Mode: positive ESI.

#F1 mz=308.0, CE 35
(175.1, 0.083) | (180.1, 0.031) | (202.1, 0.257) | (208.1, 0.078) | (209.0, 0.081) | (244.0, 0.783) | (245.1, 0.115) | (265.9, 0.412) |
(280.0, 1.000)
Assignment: Reads as inorganic or metal-containing ion. This scan alone may not settle the call. tR 57.0 min.

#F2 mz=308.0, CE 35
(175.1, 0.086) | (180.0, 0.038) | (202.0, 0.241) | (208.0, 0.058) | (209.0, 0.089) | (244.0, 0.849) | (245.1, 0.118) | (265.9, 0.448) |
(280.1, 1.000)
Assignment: Reads as inorganic or metal-containing ion. This scan alone may not settle the call. tR 57.0 min.

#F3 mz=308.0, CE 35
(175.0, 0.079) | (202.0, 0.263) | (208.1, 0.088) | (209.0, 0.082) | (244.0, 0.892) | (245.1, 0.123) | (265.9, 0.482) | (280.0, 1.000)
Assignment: Reads as inorganic or metal-containing ion. This scan alone may not settle the call. tR 56.6 min.

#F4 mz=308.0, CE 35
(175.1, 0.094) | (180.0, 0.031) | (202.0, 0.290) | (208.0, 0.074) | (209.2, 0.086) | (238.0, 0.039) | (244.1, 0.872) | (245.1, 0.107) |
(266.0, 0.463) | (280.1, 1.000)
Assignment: Reads as inorganic or metal-containing ion. This scan alone may not settle the call. tR 56.8 min.

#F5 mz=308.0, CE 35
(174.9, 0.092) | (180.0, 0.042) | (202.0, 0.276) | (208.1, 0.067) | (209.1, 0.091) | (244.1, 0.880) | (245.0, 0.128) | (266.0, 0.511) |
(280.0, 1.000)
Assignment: Reads as inorganic or metal-containing ion. This scan alone may not settle the call. tR 56.8 min.

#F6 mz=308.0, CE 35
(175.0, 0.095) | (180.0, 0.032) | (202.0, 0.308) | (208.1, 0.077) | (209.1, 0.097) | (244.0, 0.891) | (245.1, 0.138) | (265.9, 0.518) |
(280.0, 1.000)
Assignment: Reads as inorganic or metal-containing ion. This scan alone may not settle the call. tR 56.8 min.

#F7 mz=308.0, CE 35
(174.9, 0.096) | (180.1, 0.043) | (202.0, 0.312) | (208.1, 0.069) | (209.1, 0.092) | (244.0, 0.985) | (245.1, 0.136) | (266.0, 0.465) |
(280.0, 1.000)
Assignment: Reads as inorganic or metal-containing ion. This scan alone may not settle the call. tR 56.9 min.

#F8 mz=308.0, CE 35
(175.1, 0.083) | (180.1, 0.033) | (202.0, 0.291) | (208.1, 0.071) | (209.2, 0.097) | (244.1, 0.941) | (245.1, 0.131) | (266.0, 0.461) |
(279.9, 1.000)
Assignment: Reads as inorganic or metal-containing ion. This scan alone may not settle the call. tR 56.9 min.

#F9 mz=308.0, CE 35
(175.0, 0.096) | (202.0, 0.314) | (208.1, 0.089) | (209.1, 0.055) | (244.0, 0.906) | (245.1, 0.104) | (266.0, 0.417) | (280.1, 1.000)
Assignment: Reads as inorganic or metal-containing ion. This scan alone may not settle the call. tR 56.7 min.

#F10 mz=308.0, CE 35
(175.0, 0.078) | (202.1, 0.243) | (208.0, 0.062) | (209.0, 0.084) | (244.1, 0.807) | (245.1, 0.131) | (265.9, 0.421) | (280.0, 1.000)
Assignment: Reads as inorganic or metal-containing ion. This scan alone may not settle the call. tR 56.8 min.

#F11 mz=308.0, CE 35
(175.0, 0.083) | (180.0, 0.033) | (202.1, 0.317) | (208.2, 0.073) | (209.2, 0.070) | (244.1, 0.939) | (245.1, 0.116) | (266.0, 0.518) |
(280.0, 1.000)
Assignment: Reads as inorganic or metal-containing ion. This scan alone may not settle the call. tR 56.7 min.

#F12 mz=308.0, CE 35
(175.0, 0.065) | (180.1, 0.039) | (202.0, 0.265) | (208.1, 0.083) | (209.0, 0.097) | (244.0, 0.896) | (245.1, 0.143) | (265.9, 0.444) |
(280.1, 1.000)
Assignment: Reads as inorganic or metal-containing ion. This scan alone may not settle the call. tR 56.7 min.

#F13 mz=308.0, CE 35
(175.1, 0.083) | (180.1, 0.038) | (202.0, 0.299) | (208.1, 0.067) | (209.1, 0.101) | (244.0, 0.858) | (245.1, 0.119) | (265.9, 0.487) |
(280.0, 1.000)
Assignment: Reads as inorganic or metal-containing ion. This scan alone may not settle the call. tR 56.9 min.

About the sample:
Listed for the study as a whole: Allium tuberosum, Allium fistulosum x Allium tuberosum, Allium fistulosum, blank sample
Acquired on: LTQ-FT (Thermo Fisher Scientific)
Sample: tissue: leaf; cultivar: Nakamidori; organism: Allium fistulosum x Allium tuberosum
Title: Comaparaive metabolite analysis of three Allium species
